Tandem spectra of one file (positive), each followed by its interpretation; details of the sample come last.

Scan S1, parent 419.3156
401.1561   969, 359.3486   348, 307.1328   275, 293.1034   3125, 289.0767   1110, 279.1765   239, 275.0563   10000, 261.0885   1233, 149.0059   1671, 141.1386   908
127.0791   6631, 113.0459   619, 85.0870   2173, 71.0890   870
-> Tentative composition C26H43O4+. A better scan would help confirm this. Some main peaks are unassigned, so the spectrum may be mixed. RT = 815 s

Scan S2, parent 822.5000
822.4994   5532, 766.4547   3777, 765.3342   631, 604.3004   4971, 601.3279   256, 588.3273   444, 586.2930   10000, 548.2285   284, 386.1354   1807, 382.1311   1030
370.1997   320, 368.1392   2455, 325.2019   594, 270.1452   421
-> Ion C48H69N3NaO7+, likely [M+Na]+ of C48H69N3O7; structure open. A better scan would help confirm this. RT = 819 s.
Structure candidates for C48H69N3O7 [M+Na]+, most likely first: CC(C)(C)c1cc(Cn2c(=O)n(Cc3cc(C(C)(C)C)c(O)c(C(C)(C)C)c3)c(=O)n(Cc3cc(C(C)(C)C)c(O)c(C(C)(C)CO)c3)c2=O)cc(C(C)(C)C)c1O (in silico): 5%; CC(C)(C)c1cc(Cn2c(=O)n(Cc3cc(C(C)(C)C)c(O)c(C(C)(C)C)c3)c(=O)n(C(O)c3cc(C(C)(C)C)c(O)c(C(C)(C)C)c3)c2=O)cc(C(C)(C)C)c1O (in silico): 3%; CC(C)(C)c1cc(Cn2c(=O)n(Cc3cc(C(C)(C)C)c(O)c(C(C)(C)C)c3)c(=O)n(Cc3cc(C(C)(C)C)c(O)c(C(C)(C)C)c3O)c2=O)cc(C(C)(C)C)c1O (in silico): 3%; none of these: 89%

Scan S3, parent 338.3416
338.3426   10000 = precursor, 321.3162   3716 = C22H41O+ (NH3 lost), 303.3055   3579 = C22H39+ (H2O + NH3 lost), 163.1485   849 = C12H19+, 149.1329   1230 = C11H17+, 142.1230   793 = C8H16NO+, 135.1172   1229 = C10H15+, 128.1074   1031 = C7H14NO+, 121.1014   781 = C9H13+, 114.0915   1086 = C6H12NO+
111.1170   1205 = C8H15+, 109.1014   1017 = C8H13+, 97.1012   1681 = C7H13+, 95.0855   1049 = C7H11+
-> Tentatively the lipid FA 22:1 amide (C22H43NO, [M+H]+). RT = 821 s

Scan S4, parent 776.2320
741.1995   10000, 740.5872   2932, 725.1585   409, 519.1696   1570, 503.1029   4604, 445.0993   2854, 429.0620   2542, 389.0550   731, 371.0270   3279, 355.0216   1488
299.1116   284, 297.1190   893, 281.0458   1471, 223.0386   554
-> Reads as siloxane background ion. A better scan would help confirm this. RT = 822 s

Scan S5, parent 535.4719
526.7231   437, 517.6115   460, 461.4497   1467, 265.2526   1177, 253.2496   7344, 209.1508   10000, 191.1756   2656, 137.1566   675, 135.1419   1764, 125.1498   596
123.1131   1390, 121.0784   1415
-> Ion formula C34H63O4+; adduct and structure open. A better scan would help confirm this. RT = 823 s

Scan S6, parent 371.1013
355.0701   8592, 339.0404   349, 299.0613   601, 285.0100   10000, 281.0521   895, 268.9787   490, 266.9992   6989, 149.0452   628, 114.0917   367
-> Reads as siloxane background ion. A better scan would help confirm this. RT = 829 s

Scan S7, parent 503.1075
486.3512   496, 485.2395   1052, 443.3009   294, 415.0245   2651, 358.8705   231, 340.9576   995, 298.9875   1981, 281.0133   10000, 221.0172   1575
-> Reads as siloxane background ion. A better scan would help confirm this. RT = 832 s

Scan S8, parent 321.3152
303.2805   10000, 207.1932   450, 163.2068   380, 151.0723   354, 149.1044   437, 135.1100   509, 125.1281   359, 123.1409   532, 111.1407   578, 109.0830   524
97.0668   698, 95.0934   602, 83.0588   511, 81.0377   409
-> Ion formula C22H41O+; adduct and structure open. A better scan would help confirm this. Some main peaks are unassigned, so the spectrum may be mixed. RT = 834 s

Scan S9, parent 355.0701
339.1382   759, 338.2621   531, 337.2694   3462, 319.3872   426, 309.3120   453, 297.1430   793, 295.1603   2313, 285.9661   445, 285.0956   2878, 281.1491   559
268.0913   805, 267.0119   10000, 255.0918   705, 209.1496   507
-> Reads as siloxane background ion. A better scan would help confirm this. RT = 836 s

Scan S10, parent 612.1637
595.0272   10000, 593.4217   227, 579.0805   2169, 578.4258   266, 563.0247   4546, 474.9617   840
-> Reads as siloxane background ion. A better scan would help confirm this. RT = 839 s

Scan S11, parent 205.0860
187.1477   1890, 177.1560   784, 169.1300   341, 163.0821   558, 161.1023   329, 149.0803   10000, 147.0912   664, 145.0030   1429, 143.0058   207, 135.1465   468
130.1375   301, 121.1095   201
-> Ion formula C12H13O3+; adduct and structure open. A better scan would help confirm this. Some main peaks are unassigned, so the spectrum may be mixed. RT = 841 s

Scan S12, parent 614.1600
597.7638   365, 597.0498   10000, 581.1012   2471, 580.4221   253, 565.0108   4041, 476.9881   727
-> Reads as siloxane background ion. A better scan would help confirm this. RT = 842 s

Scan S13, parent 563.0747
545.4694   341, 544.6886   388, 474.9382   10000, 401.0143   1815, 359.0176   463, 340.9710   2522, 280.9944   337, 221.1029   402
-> Reads as inorganic or metal-containing ion. A better scan would help confirm this. RT = 843 s

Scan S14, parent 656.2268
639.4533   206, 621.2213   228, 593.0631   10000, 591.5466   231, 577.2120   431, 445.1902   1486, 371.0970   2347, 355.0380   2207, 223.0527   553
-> Reads as siloxane background ion. A better scan would help confirm this. RT = 846 s

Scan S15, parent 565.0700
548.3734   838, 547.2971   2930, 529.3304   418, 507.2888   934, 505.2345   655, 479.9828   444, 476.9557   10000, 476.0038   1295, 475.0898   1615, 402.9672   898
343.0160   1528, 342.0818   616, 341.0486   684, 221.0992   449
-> Reads as siloxane background ion. A better scan would help confirm this. RT = 847 s

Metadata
Organism or sample type: Homo sapiens
MS platform: LTQ Velos ETD
Clinical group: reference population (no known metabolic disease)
Material: cerebrospinal fluid
Method: lipidomics LC-MS/MS positive mode
Dataset: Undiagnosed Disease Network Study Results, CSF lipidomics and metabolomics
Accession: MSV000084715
